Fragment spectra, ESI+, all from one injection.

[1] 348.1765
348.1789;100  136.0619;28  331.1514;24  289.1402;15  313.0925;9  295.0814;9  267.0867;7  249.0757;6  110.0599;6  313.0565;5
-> By mass alone: 136.0619 C5H6N5+, 110.0599 C6H8NO+. Often a marker: 136.0619 (protonated adenine); isomers are possible. Formula: undetermined. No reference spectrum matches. RT 55 s.

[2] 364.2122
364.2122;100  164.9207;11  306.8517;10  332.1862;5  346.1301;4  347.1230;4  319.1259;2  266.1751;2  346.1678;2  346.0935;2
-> Neutral losses: CH4O to 332.1862. Formula: undetermined. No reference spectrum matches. RT 44 s.

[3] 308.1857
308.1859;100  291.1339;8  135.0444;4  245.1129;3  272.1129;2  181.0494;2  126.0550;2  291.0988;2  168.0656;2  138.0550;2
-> Ion formula probably C17H26NO4+. Estimated probability 0.54. RT 47 s.
Fragment ions: 126.0550 C6H8NO2+; 135.0444 C8H7O2+; 138.0550 C7H8NO2+; 168.0656 C8H10NO3+; 181.0494 C9H9O4+; 308.1859 C17H26NO4+ precursor
Chance of each structure for C17H25NO4 [M+H]+: 9-Methylstreptimidone, CC=CC(C)=CC(C)C(=O)CC(O)CC1CC(=O)NC(=O)C1, p=10%; something else, p=90%

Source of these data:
Source given for the study: Ocean Environmental Samples
Mass spectrometer: Q Exactive
Method: Q Exactive
Dataset: 220420 EcoHABMBARI0421 EnvMetabOrbi
MassIVE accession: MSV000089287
